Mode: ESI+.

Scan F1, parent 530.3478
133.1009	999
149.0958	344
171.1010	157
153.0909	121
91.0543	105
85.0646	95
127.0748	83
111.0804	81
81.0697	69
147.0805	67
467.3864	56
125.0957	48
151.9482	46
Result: Ion C31H48NO6+, likely [M+NH4]+ of C31H44O6; structure open. Likely class: Benzene and substituted derivatives. (p = 0.87). Eluted at 839 s.
Peak assignments: m/z 81.0697 C6H9+ | m/z 85.0646 C5H9O+ | m/z 91.0543 C7H7+ | m/z 111.0804 C7H11O+ | m/z 125.0957 C8H13O+ | m/z 127.0748 C7H11O2+ | m/z 133.1009 C10H13+ | m/z 147.0805 C10H11O+ | m/z 149.0958 C10H13O+ | m/z 153.0909 C9H13O2+ | m/z 171.1010 C9H15O3+

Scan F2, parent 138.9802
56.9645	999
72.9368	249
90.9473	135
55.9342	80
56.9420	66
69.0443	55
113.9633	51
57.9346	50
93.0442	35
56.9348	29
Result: Likely inorganic or metal-containing ion. (p = 0.80). Eluted at 840 s.

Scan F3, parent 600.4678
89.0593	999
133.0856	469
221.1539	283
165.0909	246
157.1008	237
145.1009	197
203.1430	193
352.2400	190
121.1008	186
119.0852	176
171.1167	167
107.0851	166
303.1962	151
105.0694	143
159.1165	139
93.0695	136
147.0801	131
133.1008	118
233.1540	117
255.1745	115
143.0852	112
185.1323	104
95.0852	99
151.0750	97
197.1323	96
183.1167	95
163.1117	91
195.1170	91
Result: [M+NH4]+ of C30H62O10; a weak lead is Polidocanol, CCCCCCCCCCCCOCCOCCOCCOCCOCCOCCOCCOCCOCCO or something close to it. A better scan would help confirm this. (p = 0.55). Eluted at 841 s.
Peak assignments: m/z 89.0593 C4H9O2+ | m/z 93.0695 C7H9+ | m/z 95.0852 C7H11+ | m/z 105.0694 C8H9+ | m/z 107.0851 C8H11+ | m/z 119.0852 C9H11+ | m/z 121.1008 C9H13+ | m/z 133.0856 C6H13O3+ | m/z 133.1008 C10H13+ | m/z 143.0852 C11H11+ | m/z 145.1009 C11H13+ | m/z 147.0801 C10H11O+ | m/z 151.0750 C9H11O2+ | m/z 157.1008 C12H13+ | m/z 159.1165 C12H15+ | m/z 163.1117 C11H15O+ | m/z 165.0909 C10H13O2+ | m/z 171.1167 C13H15+ | m/z 183.1167 C14H15+ | m/z 185.1323 C14H17+ | m/z 195.1170 C15H15+ | m/z 197.1323 C15H17+ | m/z 203.1430 C14H19O+ | m/z 221.1539 C14H21O2+ | m/z 255.1745 C18H23O+
Candidates for C30H62O10 [M+NH4]+, with the chance of each: Polidocanol, CCCCCCCCCCCCOCCOCCOCCOCCOCCOCCOCCOCCOCCO, p=55% | none of these, p=45%

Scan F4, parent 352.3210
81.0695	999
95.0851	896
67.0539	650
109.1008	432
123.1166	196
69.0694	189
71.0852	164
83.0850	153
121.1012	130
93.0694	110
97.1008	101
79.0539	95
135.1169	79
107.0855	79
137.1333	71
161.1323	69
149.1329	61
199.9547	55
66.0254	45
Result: Ion C22H42NO2+, likely [M+NH4]+ of C22H38O2; structure open. Likely class: Fatty Acyls. (p = 0.88). Eluted at 846 s.
Peak assignments: m/z 67.0539 C5H7+ | m/z 69.0694 C5H9+ | m/z 71.0852 C5H11+ | m/z 79.0539 C6H7+ | m/z 81.0695 C6H9+ | m/z 83.0850 C6H11+ | m/z 93.0694 C7H9+ | m/z 95.0851 C7H11+ | m/z 97.1008 C7H13+ | m/z 107.0855 C8H11+ | m/z 109.1008 C8H13+ | m/z 121.1012 C9H13+ | m/z 123.1166 C9H15+ | m/z 135.1169 C10H15+ | m/z 149.1329 C11H17+ | m/z 161.1323 C12H17+ loss of C10H25NO2

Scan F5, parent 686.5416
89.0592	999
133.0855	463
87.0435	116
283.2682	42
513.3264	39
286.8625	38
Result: Ion C35H76NO11+, likely [M+NH4]+ of C35H72O11; structure open. (p = 0.89). Eluted at 851 s.
Peak assignments: m/z 87.0435 C4H7O2+ | m/z 89.0592 C4H9O2+ | m/z 133.0855 C6H13O3+
Candidates for C35H72O11 [M+NH4]+, with the chance of each: CCCCCCCCCCCCCCCOCCOCCOCCOCCOCCOCCOCCOCCOCCOCCO, p=33% | CCCCCCCCCCCCCC(C)OCCOCCOCCOCCOCCOCCOCCOCCOCCOCCO (in silico), p=4% | none of these, p=63%

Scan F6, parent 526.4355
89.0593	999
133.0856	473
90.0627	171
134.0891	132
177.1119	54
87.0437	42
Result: Low-mass fragments fit 133.0856 C6H13O3+, 89.0593 C4H9O2+. Eluted at 856 s.

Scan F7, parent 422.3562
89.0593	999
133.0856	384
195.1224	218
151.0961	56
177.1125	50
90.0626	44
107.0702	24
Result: Low-mass fragments fit 151.0961 C6H15O4+, 133.0856 C6H13O3+, 89.0593 C4H9O2+. Eluted at 861 s.

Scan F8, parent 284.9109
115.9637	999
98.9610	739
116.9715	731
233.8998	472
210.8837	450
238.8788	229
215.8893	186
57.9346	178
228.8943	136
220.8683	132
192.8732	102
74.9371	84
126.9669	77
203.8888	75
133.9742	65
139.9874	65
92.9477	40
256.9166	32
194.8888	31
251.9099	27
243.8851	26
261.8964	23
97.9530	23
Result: Likely inorganic or metal-containing ion. (p = 0.80). Eluted at 865 s.

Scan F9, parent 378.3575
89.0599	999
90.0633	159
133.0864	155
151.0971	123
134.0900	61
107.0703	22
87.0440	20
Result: [M+NH4]+ of C21H44O4; a weak lead is 2-[2-(2-pentadecoxyethoxy)ethoxy]ethanol, CCCCCCCCCCCCCCCOCCOCCOCCO or something close to it. Likely class: Organooxygen compounds. A better scan would help confirm this. (p = 0.55). Eluted at 867 s.
Candidates for C21H44O4 [M+NH4]+, with the chance of each: 2-[2-(2-pentadecoxyethoxy)ethoxy]ethanol, CCCCCCCCCCCCCCCOCCOCCOCCO, p=55% | none of these, p=45%

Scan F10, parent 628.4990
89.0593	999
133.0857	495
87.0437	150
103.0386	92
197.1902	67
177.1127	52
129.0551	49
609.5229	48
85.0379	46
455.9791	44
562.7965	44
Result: Ion C32H70NO10+, likely [M+NH4]+ of C32H66O10; structure open. Likely class: Organooxygen compounds. (p = 0.86). Eluted at 872 s.
Peak assignments: m/z 87.0437 C4H7O2+ | m/z 89.0593 C4H9O2+ | m/z 103.0386 C4H7O3+ | m/z 129.0551 C6H9O3+ | m/z 133.0857 C6H13O3+ | m/z 197.1902 C13H25O+
Candidates for C32H66O10 [M+NH4]+, with the chance of each: CCCCCCCCCCCCCCOCCOCCOCCOCCOCCOCCOCCOCCOCCO, p=56% | none of these, p=44%

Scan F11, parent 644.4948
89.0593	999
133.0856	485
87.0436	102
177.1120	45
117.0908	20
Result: Ion C32H70NO11+, likely [M+NH4]+ of C32H66O11; structure open. Likely class: Organooxygen compounds. (p = 0.88). Eluted at 872 s.
Peak assignments: m/z 87.0436 C4H7O2+ | m/z 89.0593 C4H9O2+ | m/z 133.0856 C6H13O3+ | m/z 177.1120 C8H17O4+
Candidates for C32H66O11 [M+NH4]+, with the chance of each: CCCCCCCCCCCCOCCOCCOCCOCCOCCOCCOCCOCCOCCOCCO, p=20% | CC(C)CC(C)CC(CC(C)C)OCCOCCOCCOCCOCCOCCOCCOCCOCCOCCO, p=6% | CCCCCCCCCCC(C)OCCOCCOCCOCCOCCOCCOCCOCCOCCOCCO (in silico), p=4% | none of these, p=70%

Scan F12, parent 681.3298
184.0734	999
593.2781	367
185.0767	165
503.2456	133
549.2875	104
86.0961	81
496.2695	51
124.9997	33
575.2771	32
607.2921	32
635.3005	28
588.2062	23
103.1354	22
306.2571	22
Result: Losses from the precursor: C5H8O4 to 549.2875. Low-mass fragments fit 86.0961 C5H12N+. Eluted at 873 s.

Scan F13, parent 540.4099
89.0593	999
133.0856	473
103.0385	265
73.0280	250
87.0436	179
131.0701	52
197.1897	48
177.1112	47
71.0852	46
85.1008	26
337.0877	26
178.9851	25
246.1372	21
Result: Ion C27H58NO9+, likely [M+NH4]+ of C27H54O9; structure open. (p = 0.73). Eluted at 877 s.
Peak assignments: m/z 71.0852 C5H11+ | m/z 73.0280 C3H5O2+ | m/z 87.0436 C4H7O2+ | m/z 89.0593 C4H9O2+ | m/z 103.0385 C4H7O3+ | m/z 131.0701 C6H11O3+ | m/z 133.0856 C6H13O3+ | m/z 177.1112 C8H17O4+ | m/z 197.1897 C13H25O+
Candidates for C27H54O9 [M+NH4]+, with the chance of each: CCCCCCCCCCCCC(=O)OCCOCCOCCOCCOCCOCCOCCO (in silico), p=13% | none of these, p=87%

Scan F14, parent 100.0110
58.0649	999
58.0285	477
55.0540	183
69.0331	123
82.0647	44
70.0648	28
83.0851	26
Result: Unassigned. Eluted at 879 s.

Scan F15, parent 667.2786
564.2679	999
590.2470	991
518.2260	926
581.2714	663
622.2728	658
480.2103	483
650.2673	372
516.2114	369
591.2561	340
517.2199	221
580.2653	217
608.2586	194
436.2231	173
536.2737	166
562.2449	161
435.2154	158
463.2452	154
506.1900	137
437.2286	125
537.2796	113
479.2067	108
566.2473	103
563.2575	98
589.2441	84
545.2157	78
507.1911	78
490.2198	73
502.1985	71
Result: Ion C37H39N4O8+, likely [M+H]+ of C37H38N4O8; structure open. (p = 0.75). Eluted at 888 s.
Peak assignments: m/z 480.2103 C26H30N3O6+ loss of C11H9NO2 | m/z 490.2198 C29H32NO6+ loss of C8H7N3O2 | m/z 506.1900 C27H28N3O7+ loss of C10H11NO | m/z 507.1911 C31H27N2O5+ loss of C6H12N2O3 | m/z 516.2114 C29H30N3O6+ loss of C8H9NO2 | m/z 518.2260 C29H32N3O6+ loss of C8H7NO2 | m/z 562.2449 C35H34N2O5+• | m/z 590.2470 C32H36N3O8+ loss of C5H3N | m/z 608.2586 C35H36N4O6+•
Candidates for C37H38N4O8 [M+H]+, with the chance of each: C=CC1=C(C)C2=NC1=CC1=NC(=C(CC)C1=CO)C=C1N=C3C(=C1C)C(=O)OC(O)(C(=O)OC)C3=C1NC(=C2)C(C)C1CCC(=O)OCC, p=13% | none of these, p=87%

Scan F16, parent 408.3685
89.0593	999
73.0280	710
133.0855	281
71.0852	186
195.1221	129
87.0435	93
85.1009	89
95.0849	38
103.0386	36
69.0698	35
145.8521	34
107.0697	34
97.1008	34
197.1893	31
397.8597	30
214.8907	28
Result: Ion C22H50NO5+, likely [M+NH4]+ of C22H46O5; structure open. Likely class: Organooxygen compounds. (p = 0.87). Eluted at 890 s.
Peak assignments: m/z 71.0852 C5H11+ | m/z 73.0280 C3H5O2+ | m/z 85.1009 C6H13+ | m/z 87.0435 C4H7O2+ | m/z 195.1221 C8H19O5+
Candidates for C22H46O5 [M+NH4]+, with the chance of each: 2-[2-[2-(2-tetradecoxyethoxy)ethoxy]ethoxy]ethanol, CCCCCCCCCCCCCCOCCOCCOCCOCCO, p=54% | none of these, p=46%

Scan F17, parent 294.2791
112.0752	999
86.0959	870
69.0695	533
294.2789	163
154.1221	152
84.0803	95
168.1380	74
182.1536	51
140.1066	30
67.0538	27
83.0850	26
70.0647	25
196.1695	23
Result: Tentatively the lipid FA 14:1 amide of piperidine (C19H35NO, [M+H]+). (p = 0.65). Eluted at 905 s.
Peak assignments: m/z 69.0695 C5H9+ | m/z 84.0803 C5H10N+ | m/z 86.0959 C5H12N+ | m/z 112.0752 C6H10NO+ loss of C13H26 | m/z 154.1221 C9H16NO+ loss of C10H20 | m/z 168.1380 C10H18NO+ loss of C9H18 | m/z 182.1536 C11H20NO+ loss of C8H16 | m/z 294.2789 C19H36NO+ (precursor)

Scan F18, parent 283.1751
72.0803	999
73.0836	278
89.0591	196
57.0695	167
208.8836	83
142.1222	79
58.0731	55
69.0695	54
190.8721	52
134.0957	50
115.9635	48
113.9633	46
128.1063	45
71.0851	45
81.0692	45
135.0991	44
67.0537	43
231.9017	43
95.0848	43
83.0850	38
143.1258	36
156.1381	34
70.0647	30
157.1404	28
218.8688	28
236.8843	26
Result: Low-mass fragments fit 142.1222 C8H16NO+, 89.0591 C4H9O2+, 72.0803 C4H10N+, 69.0695 C5H9+, 57.0695 C4H9+. Eluted at 908 s.

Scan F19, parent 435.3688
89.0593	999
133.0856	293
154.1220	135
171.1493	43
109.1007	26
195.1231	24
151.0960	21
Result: [M+H]+ of C24H50O6; a weak lead is CCCCCCCCCCCCCCOCCOCCOCCOCCOCCO or something close to it. Likely class: Organooxygen compounds. (p = 0.54). Eluted at 909 s.
Candidates for C24H50O6 [M+H]+, with the chance of each: CCCCCCCCCCCCCCOCCOCCOCCOCCOCCO, p=54% | none of these, p=46%

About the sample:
Organism or sample type: Piper nigrum
Method: Orbitrap ID-X, LC-MS/MS
Project: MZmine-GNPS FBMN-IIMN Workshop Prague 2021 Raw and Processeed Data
Tags: Workshop, Test-Data, Non-targeted LC-MS/MS, Pepper
MassIVE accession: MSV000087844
